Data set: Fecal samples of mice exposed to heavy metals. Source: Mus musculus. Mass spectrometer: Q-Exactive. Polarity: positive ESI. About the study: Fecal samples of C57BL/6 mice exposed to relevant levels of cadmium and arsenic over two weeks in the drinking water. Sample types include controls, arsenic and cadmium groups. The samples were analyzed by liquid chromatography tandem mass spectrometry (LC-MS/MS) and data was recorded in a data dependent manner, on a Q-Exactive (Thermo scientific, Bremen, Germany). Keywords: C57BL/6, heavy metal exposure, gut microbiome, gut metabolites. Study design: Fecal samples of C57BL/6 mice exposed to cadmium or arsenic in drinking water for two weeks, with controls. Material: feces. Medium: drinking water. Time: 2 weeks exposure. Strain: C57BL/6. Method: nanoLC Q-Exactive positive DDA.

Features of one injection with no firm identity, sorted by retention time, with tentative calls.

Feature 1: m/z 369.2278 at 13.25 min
++ 10-40%: [105.070 [C8H9+] 111.081 [C7H11O+] 113.060 [C6H9O2+] 123.117 [C9H15+] 125.060 [C7H9O2+] 145.101 [C11H13+] 147.117 [C11H15+] 149.096 [C10H13O+] 151.112 [C10H15O+] 179.107 [C11H15O2+] 219.174 287.201 [C19H27O2+ (loss of CH6O4)]]
+++ >40%: [81.071 [C6H9+] 93.071 [C7H9+] 95.086 [C7H11+] 97.065 [C6H9O+] 99.045 [C5H7O2+] 99.081 [C6H11O+] 107.086 [C8H11+] 109.065 [C7H9O+] 109.102 [C8H13+] 119.086 [C9H11+] 121.102 [C9H13+] 123.081 [C8H11O+] 125.097 [C8H13O+] 133.102 [C10H13+] 135.081 [C9H11O+] 137.096 [C9H13O+] 139.076 [C8H11O2+] 139.112 [C9H15O+] 153.091 [C9H13O2+] 217.123 297.186 [C20H25O2+ (loss of H8O4)] 315.195 333.203 351.235]
ID: Likely formula C20H32O6 ([M+H]+, ion C20H33O6+). Estimated probability 0.83.

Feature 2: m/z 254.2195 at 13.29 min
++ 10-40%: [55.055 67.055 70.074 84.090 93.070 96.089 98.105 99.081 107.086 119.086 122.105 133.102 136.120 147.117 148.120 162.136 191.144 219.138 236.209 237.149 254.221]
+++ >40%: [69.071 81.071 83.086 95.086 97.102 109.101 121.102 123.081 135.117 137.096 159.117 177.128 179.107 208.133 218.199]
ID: Tentative composition C16H29O2+. What was isolated is the M+1 isotope of that ion. Estimated probability 0.79.

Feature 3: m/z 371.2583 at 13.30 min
++ 10-40%: [81.071 [C6H9+] 93.070 [C7H9+] 95.086 [C7H11+] 97.065 [C6H9O+] 101.060 [C5H9O2+] 107.086 [C8H11+] 109.065 [C7H9O+] 109.102 [C8H13+] 113.060 [C6H9O2+] 119.086 [C9H11+] 121.102 [C9H13+] 123.081 [C8H11O+] 123.117 [C9H15+] 125.096 [C8H13O+] 127.076 [C7H11O2+] 133.101 [C10H13+] 135.117 [C10H15+] 137.096 [C9H13O+] 139.112 [C9H15O+] 145.101 [C11H13+] 147.117 [C11H15+] 153.091 [C9H13O2+] 157.101 [C12H13+] 159.117 [C12H15+] 161.097 [C11H13O+] 175.149 [C13H19+] 286.010 299.201 [C20H27O2+ (loss of C4H8O)] 317.210 335.227 355.070]
+++ >40%: [73.048 91.058 285.010 353.249 [C24H33O2+ (loss of H2O)] 371.259 [C24H35O3+ precursor]]
ID: Likely formula C24H38O5 ([M+H-2H2O]+, ion C24H35O3+). Class: Steroids and steroid derivatives. Estimated probability 0.73.

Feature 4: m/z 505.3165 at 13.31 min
++ 10-40%: [93.070 [C7H9+] 105.070 [C8H9+] 421.274 [C28H37O3+ (loss of CH8O4)]]
+++ >40%: [81.071 [C6H9+] 95.086 [C7H11+] 107.086 [C8H11+] 109.065 [C7H9O+] 109.102 [C8H13+] 111.081 [C7H11O+] 119.086 [C9H11+] 121.102 [C9H13+] 133.101 [C10H13+] 135.117 [C10H15+] 145.101 [C11H13+] 147.117 [C11H15+] 157.101 [C12H13+] 159.117 [C12H15+] 161.133 [C12H17+] 165.091 [C10H13O2+] 171.117 [C13H15+] 173.133 [C13H17+] 175.149 [C13H19+] 177.128 [C12H17O+] 183.117 [C14H15+] 185.133 [C14H17+] 187.149 [C14H19+] 189.128 [C13H17O+] 199.149 [C15H19+] 201.128 [C14H17O+] 203.143 [C14H19O+] 215.144 [C15H19O+] 219.138 [C14H19O2+] 221.154 [C14H21O2+] 249.147 451.282 469.293]
ID: Likely formula C29H44O7 ([M+H]+, ion C29H45O7+). Estimated probability 0.84.

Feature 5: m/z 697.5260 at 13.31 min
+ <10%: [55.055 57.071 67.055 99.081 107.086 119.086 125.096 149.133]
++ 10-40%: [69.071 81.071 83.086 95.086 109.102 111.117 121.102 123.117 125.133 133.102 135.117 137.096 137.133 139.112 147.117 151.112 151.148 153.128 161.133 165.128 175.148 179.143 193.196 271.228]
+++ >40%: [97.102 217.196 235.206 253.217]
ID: Formula candidates: C40H73O9+ (100% of fragment height). The first would be C40H72O9 as [M+H]+. If C40H73O9+: fragments: 271.228 C16H31O3+, 253.217 C16H29O2+, 235.206 C16H27O+, 217.196 C16H25+, 193.196 C14H25+, 179.143 C12H19O+, 175.148 C13H19+, 165.128 C11H17O+, 161.133 C12H17+, 153.128 C10H17O+, 151.148 C11H19+, 151.112 C10H15O+, 149.133 C11H17+, 147.117 C11H15+, 139.112 C9H15O+, 137.133 C10H17+, 137.096 C9H13O+, 135.117 C10H15+, 133.102 C10H13+, 125.133 C9H17+, 125.096 C8H13O+, 123.117 C9H15+, 121.102 C9H13+, 119.086 C9H11+, 111.117 C8H15+, 109.102 C8H13+, 107.086 C8H11+, 99.081 C6H11O+, 97.102 C7H13+, 95.086 C7H11+, 83.086 C6H11+, 81.071 C6H9+, 69.071 C5H9+, 67.055 C5H7+, 57.071 C4H9+, 55.055 C4H7+.

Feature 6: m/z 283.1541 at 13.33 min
++ 10-40%: [67.055 [C5H7+] 95.050 [C6H7O+] 97.065 [C6H9O+] 111.045 [C6H7O2+] 133.086 [C6H13O3+] 137.096 [C9H13O+] 145.102 [C11H13+] 147.081 [C10H11O+] 149.097 [C10H13O+] 161.097 [C11H13O+] 177.127 [C12H17O+] 179.107 [C11H15O2+] 207.103 [C12H15O3+ (loss of C3H8O2)] 219.174 247.134 [C15H19O3+ (loss of 2 H2O)] 265.144 [C15H21O4+ (loss of H2O)]]
+++ >40%: [81.071 [C6H9+] 89.060 [C4H9O2+] 93.070 [C7H9+] 95.086 [C7H11+] 107.086 [C8H11+] 109.065 [C7H9O+] 109.102 [C8H13+] 111.081 [C7H11O+] 113.060 [C6H9O2+] 119.086 [C9H11+] 121.102 [C9H13+] 123.081 [C8H11O+] 133.101 [C10H13+] 135.117 [C10H15+] 159.117 [C12H15+] 165.091 [C10H13O2+] 205.123 [C13H17O2+ (loss of C2H6O3)] 225.112 [C12H17O4+ (loss of C3H6O)] 247.170 265.180]
ID: Likely formula C15H22O5 ([M+H]+, ion C15H23O5+). Estimated probability 0.77.
Structure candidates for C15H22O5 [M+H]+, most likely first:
  artemisinin, CC1CCC2C(C)C(=O)OC3OC4(C)CCC1C32OO4: 0.10
  3,4-dimethyl-5-carboxyethyl-2-furanhexanoic acid, Cc1c(CCCCCC(=O)O)oc(CCC(=O)O)c1C: 0.05
  CC1CCC23OOC(C)(O2)C2OC3(C1)C(C)C(=O)C2C: 0.03
  something else: 0.82

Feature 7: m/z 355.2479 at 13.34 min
++ 10-40%: [93.070 [C7H9+] 101.060 [C5H9O2+] 105.070 [C8H9+] 107.086 [C8H11+] 109.102 [C8H13+] 119.086 [C9H11+] 121.102 [C9H13+] 123.081 [C8H11O+] 123.117 [C9H15+] 131.086 [C10H11+] 133.101 [C10H13+] 135.081 [C9H11O+] 135.117 [C10H15+] 145.101 [C11H13+] 149.133 [C11H17+] 175.148 [C13H19+] 181.123 [C11H17O2+] 185.133 [C14H17+] 187.149 [C14H19+] 193.123 [C12H17O2+] 199.149 207.138 [C13H19O2+] 209.190 [C14H25O+] 213.164 215.180 227.180 [C17H23+] 241.196 [C18H25+] 255.211 [C19H27+] 319.242]
+++ >40%: [81.071 [C6H9+] 95.086 [C7H11+] 147.117 [C11H15+] 159.117 [C12H15+] 161.133 [C12H17+] 173.133 [C13H17+] 337.254]
ID: Likely formula C20H34O5 ([M+H]+, ion C20H35O5+). Estimated probability 0.76.

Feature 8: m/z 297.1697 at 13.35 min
+ <10%: [123.081 [C8H11O+] 153.128 [C10H17O+] 159.117 [C12H15+] 161.133 [C12H17+] 163.149 [C12H19+] 165.128 [C11H17O+]]
++ 10-40%: [57.071 [C4H9+] 69.071 [C5H9+] 71.086 [C5H11+] 83.086 [C6H11+] 93.071 [C7H9+] 97.065 [C6H9O+] 97.102 [C7H13+] 99.045 [C5H7O2+] 99.081 [C6H11O+] 107.086 [C8H11+] 109.102 [C8H13+] 121.102 [C9H13+] 123.117 [C9H15+] 133.102 [C10H13+] 135.117 [C10H15+] 137.133 [C10H17+] 147.117 [C11H15+] 149.096 [C10H13O+] 149.133 [C11H17+] 151.112 [C10H15O+] 167.143 [C11H19O+] 173.133 [C13H17+] 243.211 261.222]
+++ >40%: [67.055 [C5H7+] 81.071 [C6H9+] 85.102 [C6H13+] 95.086 [C7H11+] 113.097 [C7H13O+] 279.232]
ID: Composition C16H25O5+; not identified further. A better scan would help confirm this. Estimated probability 0.97.

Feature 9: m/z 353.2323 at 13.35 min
+ <10%: [93.071 [C7H9+] 107.086 [C8H11+] 109.065 [C7H9O+] 111.081 [C7H11O+] 119.086 [C9H11+] 125.060 [C7H9O2+] 125.097 [C8H13O+] 127.076 [C7H11O2+] 133.102 [C10H13+] 135.117 [C10H15+] 137.097 [C9H13O+] 139.112 [C9H15O+] 145.101 [C11H13+] 147.117 [C11H15+] 151.076 [C9H11O2+] 157.101 [C12H13+] 165.091 [C10H13O2+] 191.107 [C12H15O2+] 227.144 297.186 299.203 [C20H27O2+ (loss of 3 H2O)] 317.177]
++ 10-40%: [81.071 [C6H9+] 95.086 [C7H11+] 109.102 [C8H13+] 121.102 [C9H13+] 123.081 [C8H11O+] 123.117 [C9H15+] 235.149 [C18H19+] 245.154 253.159 [C18H21O+] 271.170 [C18H23O2+ (loss of C2H10O3)] 299.167 317.228 335.238]
+++ >40%: [179.071 [C10H11O3+]]
ID: Likely formula C20H32O5 ([M+H]+, ion C20H33O5+). Estimated probability 0.85.

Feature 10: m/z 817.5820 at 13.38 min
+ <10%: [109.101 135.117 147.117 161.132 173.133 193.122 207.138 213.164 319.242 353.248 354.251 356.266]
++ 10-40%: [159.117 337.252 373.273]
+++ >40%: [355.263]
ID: Composition C48H81O10+; not identified further.

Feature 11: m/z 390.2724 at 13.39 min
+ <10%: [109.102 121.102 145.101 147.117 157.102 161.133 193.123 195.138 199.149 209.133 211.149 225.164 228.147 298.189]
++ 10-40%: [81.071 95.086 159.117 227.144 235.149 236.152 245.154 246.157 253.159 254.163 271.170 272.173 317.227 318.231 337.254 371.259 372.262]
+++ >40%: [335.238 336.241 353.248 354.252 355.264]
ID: Composition C24H37O4+; not identified further. What was isolated is the M+1 isotope of that ion.

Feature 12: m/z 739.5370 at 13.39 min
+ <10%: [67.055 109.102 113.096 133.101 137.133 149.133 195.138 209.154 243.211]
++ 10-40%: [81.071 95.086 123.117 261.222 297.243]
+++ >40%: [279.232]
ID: Formula candidates: C42H75O10+ (100% of fragment height); C41H76N2O7P+ (100% of fragment height). The first would be C42H74O10 as [M+H]+. If C42H75O10+: main product ions: 297.243 C18H33O3+, 279.232 C18H31O2+, 261.222 C18H29O+, 243.211 C18H27+, 209.154 C13H21O2+, 195.138 C12H19O2+, 149.133 C11H17+, 137.133 C10H17+, 133.101 C10H13+, 123.117 C9H15+, 113.096 C7H13O+, 109.102 C8H13+, 95.086 C7H11+, 81.071 C6H9+, 67.055 C5H7+.

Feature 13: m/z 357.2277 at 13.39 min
+ <10%: [83.086 [C6H11+] 97.065 [C6H9O+] 99.081 [C6H11O+] 105.070 [C8H9+] 137.133 [C10H17+] 167.107 [C10H15O2+] 171.117 [C13H15+]]
++ 10-40%: [67.055 [C5H7+] 81.071 [C6H9+] 91.055 [C7H7+] 93.070 [C7H9+] 95.086 [C7H11+] 107.086 [C8H11+] 109.102 [C8H13+] 119.086 [C9H11+] 121.102 [C9H13+] 123.081 [C8H11O+] 123.117 [C9H15+] 131.086 [C10H11+] 133.101 [C10H13+] 135.117 [C10H15+] 137.096 [C9H13O+] 145.101 [C11H13+] 147.117 [C11H15+] 149.096 [C10H13O+] 149.133 [C11H17+] 159.117 [C12H15+] 161.133 [C12H17+] 163.112 [C11H15O+] 173.133 [C13H17+] 177.128 [C12H17O+] 239.180 [C18H23+] 257.191 [C18H25O+] 293.212 [C18H29O3+ (loss of CH2O2 + H2O)] 303.233]
+++ >40%: [275.201 [C18H27O2+ (loss of CH6O4)]]
ID: Likely formula C19H32O6 ([M+H]+, ion C19H33O6+). Estimated probability 0.89.

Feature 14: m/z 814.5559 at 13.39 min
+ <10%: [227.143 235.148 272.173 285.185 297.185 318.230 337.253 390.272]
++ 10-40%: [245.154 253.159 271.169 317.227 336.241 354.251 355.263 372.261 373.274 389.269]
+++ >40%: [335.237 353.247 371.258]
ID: Composition C48H77O10+; not identified further. What was isolated is the M+1 isotope of that ion. Estimated probability 0.98.

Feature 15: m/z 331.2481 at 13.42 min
++ 10-40%: [67.055 [C5H7+] 69.071 [C5H9+] 73.085 79.055 [C6H7+] 81.071 [C6H9+] 93.071 [C7H9+] 95.086 [C7H11+] 97.102 [C7H13+] 107.086 [C8H11+] 109.102 [C8H13+] 118.087 123.081 [C8H11O+] 123.117 [C9H15+] 125.097 [C8H13O+] 133.101 [C10H13+] 139.112 [C9H15O+] 147.117 [C11H15+] 149.133 [C11H17+] 153.128 [C10H17O+] 161.133 [C12H17+] 175.149 [C13H19+] 239.220 241.196 [C18H25+ (loss of H10O5)] 249.222 [C17H29O+ (loss of CH6O4)] 259.206 [C18H27O+ (loss of H8O4)] 266.212 285.226 295.232 313.217]
+++ >40%: [72.082 97.065 [C6H9O+] 109.065 [C7H9O+] 121.102 [C9H13+] 135.117 [C10H15+] 267.215 277.217 [C18H29O2+ (loss of 3 H2O)]]
ID: Likely formula C18H34O5 ([M+H]+, ion C18H35O5+). Estimated probability 0.92.

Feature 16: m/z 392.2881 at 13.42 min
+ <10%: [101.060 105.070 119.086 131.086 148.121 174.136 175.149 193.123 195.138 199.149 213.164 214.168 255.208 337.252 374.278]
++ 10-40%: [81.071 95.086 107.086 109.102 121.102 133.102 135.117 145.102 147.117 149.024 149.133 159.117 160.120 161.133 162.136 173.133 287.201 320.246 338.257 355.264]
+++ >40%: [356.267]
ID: Likely formula C24H38O4 ([M+H]+, ion C24H39O4+). Class: Steroids and steroid derivatives. What was isolated is the M+1 isotope of that ion. Estimated probability 0.76.
